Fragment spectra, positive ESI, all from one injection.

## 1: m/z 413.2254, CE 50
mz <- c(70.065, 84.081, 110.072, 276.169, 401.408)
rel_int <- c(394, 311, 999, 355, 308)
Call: Likely formula C16H28N8O5 ([M+H]+, ion C16H29N8O5+). The spectrum may be mixed. RT = 17.2 min.
Annotated peaks: 70.065: C4H8N+; 84.081: C5H10N+; 110.072: C5H8N3+; 276.169: C13H20N6O+•

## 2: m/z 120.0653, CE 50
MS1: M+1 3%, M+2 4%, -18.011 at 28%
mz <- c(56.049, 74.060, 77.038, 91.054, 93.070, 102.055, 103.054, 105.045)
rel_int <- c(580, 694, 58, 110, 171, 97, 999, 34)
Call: Composition C4H10NO3+; not identified further. RT = 17.2 min

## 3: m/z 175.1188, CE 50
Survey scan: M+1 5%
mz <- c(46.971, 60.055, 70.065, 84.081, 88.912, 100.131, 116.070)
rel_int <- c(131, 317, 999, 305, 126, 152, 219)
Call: Tentatively Arginine, NC(N)=NCCCC(N)C(=O)O (C6H14N4O2, [M+H]+). Class: Carboxylic acids and derivatives. This scan alone may not settle the call. RT = 17.2 min.
Annotated peaks: 70.065: C4H8N+; 84.081: C5H10N+; 116.070: C5H10NO2+
Candidates for C6H14N4O2 [M+H]+, with the chance of each: Arginine, NC(N)=NCCCC(N)C(=O)O (0.70); something else (0.30)

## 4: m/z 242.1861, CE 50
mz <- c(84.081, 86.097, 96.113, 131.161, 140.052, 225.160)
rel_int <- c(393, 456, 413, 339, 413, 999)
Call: Ion formula probably C12H24N3O2+. RT = 17.2 min.
Annotated peaks: 84.081: C5H10N+; 86.097: C5H12N+; 225.160: C12H21N2O2+

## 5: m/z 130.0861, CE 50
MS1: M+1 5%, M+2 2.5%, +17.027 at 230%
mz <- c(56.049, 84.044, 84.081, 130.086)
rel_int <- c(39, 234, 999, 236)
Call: Tentatively Pipecolic acid, O=C(O)C1CCCCN1 (C6H11NO2, [M+H]+). Class: Carboxylic acids and derivatives. RT = 17.2 min.
Annotated peaks: 84.044: C4H6NO+; 84.081: C5H10N+; 130.086: C6H12NO2+ (precursor)
Candidates for C6H11NO2 [M+H]+, with the chance of each: Pipecolic acid, O=C(O)C1CCCCN1 (0.70); something else (0.30)

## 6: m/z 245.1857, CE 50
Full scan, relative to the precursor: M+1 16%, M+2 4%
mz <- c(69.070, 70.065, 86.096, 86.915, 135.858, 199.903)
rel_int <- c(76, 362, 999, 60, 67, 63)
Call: Tentatively H-Leu-Ile-OH, CCC(C)C(NC(=O)C(N)CC(C)C)C(=O)O or a related isomer (C12H24N2O3, [M+H]+). Class: Carboxylic acids and derivatives. RT = 17.2 min.
Annotated peaks: 69.070: C5H9+; 70.065: C4H8N+; 86.096: C5H12N+

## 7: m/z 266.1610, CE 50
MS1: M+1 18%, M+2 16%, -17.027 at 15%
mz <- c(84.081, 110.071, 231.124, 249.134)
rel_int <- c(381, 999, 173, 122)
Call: Ion formula probably C12H20N5O2+. This scan alone may not settle the call. RT = 17.2 min.
Annotated peaks: 84.081: C5H10N+; 110.071: C5H8N3+; 231.124: C12H15N4O+; 249.134: C12H17N4O2+
Candidates for C12H21N5O3 [M+H-H2O]+, with the chance of each: Histidinyl-Lysine, NCCCCC(NC(=O)C(N)Cc1c[nH]cn1)C(=O)O (0.20); something else (0.80)

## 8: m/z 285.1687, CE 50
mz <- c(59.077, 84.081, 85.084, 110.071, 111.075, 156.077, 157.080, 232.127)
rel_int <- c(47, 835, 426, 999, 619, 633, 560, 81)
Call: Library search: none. No confident formula. By mass alone: 156.077 C6H10N3O2+, 110.071 C5H8N3+, 84.081 C5H10N+. The spectrum may be mixed. RT = 17.2 min

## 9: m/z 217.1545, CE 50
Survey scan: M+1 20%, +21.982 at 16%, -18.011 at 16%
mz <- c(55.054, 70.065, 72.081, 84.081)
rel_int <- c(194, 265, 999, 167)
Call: Likely formula C10H20N2O3 ([M+H]+, ion C10H21N2O3+). RT = 17.2 min.
Annotated peaks: 55.054: C4H7+; 70.065: C4H8N+; 72.081: C4H10N+; 84.081: C5H10N+
Candidates for C10H20N2O3 [M+H]+, with the chance of each: Valylvaline, CC(C)C(N)C(=O)NC(C(=O)O)C(C)C (0.13); something else (0.87)

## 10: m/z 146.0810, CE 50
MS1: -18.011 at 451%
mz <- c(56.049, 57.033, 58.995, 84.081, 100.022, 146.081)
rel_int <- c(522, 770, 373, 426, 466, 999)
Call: Likely formula C6H11NO3 ([M+H]+, ion C6H12NO3+). RT = 17.2 min.
Annotated peaks: 56.049: C3H6N+; 57.033: C3H5O+; 84.081: C5H10N+; 146.081: C6H12NO3+ (precursor)

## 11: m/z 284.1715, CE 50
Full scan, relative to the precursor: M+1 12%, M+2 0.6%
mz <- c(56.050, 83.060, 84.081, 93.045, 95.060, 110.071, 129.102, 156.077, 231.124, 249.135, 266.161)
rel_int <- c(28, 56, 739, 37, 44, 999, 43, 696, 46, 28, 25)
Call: [M+H]+ of C12H21N5O3; probably lysylhistidine, NCCCCC(N)C(=O)NC(Cc1cnc[nH]1)C(=O)O or a near isomer. Class: Carboxylic acids and derivatives. RT = 17.2 min.
Annotated peaks: 83.060: C4H7N2+; 84.081: C5H10N+; 95.060: C5H7N2+; 110.071: C5H8N3+; 129.102: C6H13N2O+; 156.077: C6H10N3O2+; 231.124: C12H15N4O+
Candidates for C12H21N5O3 [M+H]+, with the chance of each: lysylhistidine, NCCCCC(N)C(=O)NC(Cc1cnc[nH]1)C(=O)O (0.72); something else (0.28)

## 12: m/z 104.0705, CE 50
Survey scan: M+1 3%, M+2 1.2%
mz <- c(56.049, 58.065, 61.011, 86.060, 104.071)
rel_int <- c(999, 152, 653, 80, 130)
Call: Likely formula C4H9NO2 ([M+H]+, ion C4H10NO2+). RT = 17.2 min.
Annotated peaks: 56.049: C3H6N+; 58.065: C3H8N+; 86.060: C4H8NO+; 104.071: C4H10NO2+ (precursor)
Candidates for C4H9NO2 [M+H]+, with the chance of each: (3-aminooxetan-3-yl)methanol, NC1(CO)COC1 (0.11); something else (0.89)

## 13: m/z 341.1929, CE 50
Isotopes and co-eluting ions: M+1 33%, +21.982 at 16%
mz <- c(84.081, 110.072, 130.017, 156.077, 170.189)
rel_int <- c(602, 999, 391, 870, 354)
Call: Ion formula probably C14H25N6O4+. RT = 17.2 min.
Annotated peaks: 84.081: C5H10N+; 110.072: C5H8N3+; 156.077: C6H10N3O2+
Candidates for C14H24N6O4 [M+H]+, with the chance of each: glycyl-l-histidyl-l-lysine, NCCCCC(NC(=O)C(Cc1c[nH]cn1)NC(=O)CN)C(=O)O (0.30); NCCCCC(NC(=O)CN)C(=O)NC(Cc1cnc[nH]1)C(=O)O (0.03); something else (0.67)

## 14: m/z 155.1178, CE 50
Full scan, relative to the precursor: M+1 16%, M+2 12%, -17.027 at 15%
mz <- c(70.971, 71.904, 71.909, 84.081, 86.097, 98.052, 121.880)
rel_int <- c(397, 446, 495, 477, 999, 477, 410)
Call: Ion formula probably C8H15N2O+. Much of the strong signal is not assigned to this ion. RT = 17.2 min

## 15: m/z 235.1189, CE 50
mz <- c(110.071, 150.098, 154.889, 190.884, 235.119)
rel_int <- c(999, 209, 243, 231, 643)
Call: Ion formula probably C11H15N4O2+. RT = 17.3 min.
Annotated peaks: 110.071: C5H8N3+; 235.119: C11H15N4O2+ (precursor)
Candidates for C11H14N4O2 [M+H]+, with the chance of each: Cyclo(his-pro), O=C1C(Cc2cnc[nH]2)N=C(O)C2CCCN12 (0.43); something else (0.57)

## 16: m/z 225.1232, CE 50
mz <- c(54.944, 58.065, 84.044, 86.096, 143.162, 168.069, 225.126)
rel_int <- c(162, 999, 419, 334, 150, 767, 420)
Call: Composition C11H17N2O3+; not identified further. This scan alone may not settle the call. The spectrum may be mixed. RT = 17.3 min.
Annotated peaks: 58.065: C3H8N+; 84.044: C4H6NO+; 86.096: C5H12N+

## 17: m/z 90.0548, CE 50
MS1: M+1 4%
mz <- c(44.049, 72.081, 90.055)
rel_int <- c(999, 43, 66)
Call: Tentatively Alanine, CC(N)C(=O)O (C3H7NO2, [M+H]+). Class: Carboxylic acids and derivatives. RT = 17.3 min.
Annotated peaks: 44.049: C2H6N+; 90.055: C3H8NO2+ (precursor)
Candidates for C3H7NO2 [M+H]+, with the chance of each: Alanine, CC(N)C(=O)O (0.51); Sarcosine, CNCC(=O)O (0.13); something else (0.36)

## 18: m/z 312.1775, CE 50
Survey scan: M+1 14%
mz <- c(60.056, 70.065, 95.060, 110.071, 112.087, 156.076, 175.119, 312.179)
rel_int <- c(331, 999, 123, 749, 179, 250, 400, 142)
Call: Tentatively arginylhistidine, N=C(N)NCCCC(N)C(=O)NC(Cc1cnc[nH]1)C(=O)O or a related isomer (C12H21N7O3, [M+H]+). RT = 17.3 min.
Annotated peaks: 70.065: C4H8N+; 95.060: C5H7N2+; 110.071: C5H8N3+; 112.087: C5H10N3+; 156.076: C6H10N3O2+; 175.119: C6H15N4O2+; 312.179: C12H22N7O3+ (precursor)
Candidates for C12H21N7O3 [M+H]+, with the chance of each: arginylhistidine, N=C(N)NCCCC(N)C(=O)NC(Cc1cnc[nH]1)C(=O)O (0.32); histidylarginine, NC(N)=NCCCC(NC(=O)C(N)Cc1cnc[nH]1)C(=O)O (0.05); something else (0.63)

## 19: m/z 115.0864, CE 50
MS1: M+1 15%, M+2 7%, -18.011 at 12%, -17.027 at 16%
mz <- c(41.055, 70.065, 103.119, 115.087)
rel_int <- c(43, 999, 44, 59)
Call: Likely formula C5H10N2O ([M+H]+, ion C5H11N2O+). RT = 17.3 min.
Annotated peaks: 70.065: C4H8N+; 115.087: C5H11N2O+ (precursor)
Candidates for C5H10N2O [M+H]+, with the chance of each: prolinamide, NC(=O)C1CCCN1 (0.32); something else (0.68)

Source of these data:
MS platform: Thermo Orbitrap Exploris 240
Run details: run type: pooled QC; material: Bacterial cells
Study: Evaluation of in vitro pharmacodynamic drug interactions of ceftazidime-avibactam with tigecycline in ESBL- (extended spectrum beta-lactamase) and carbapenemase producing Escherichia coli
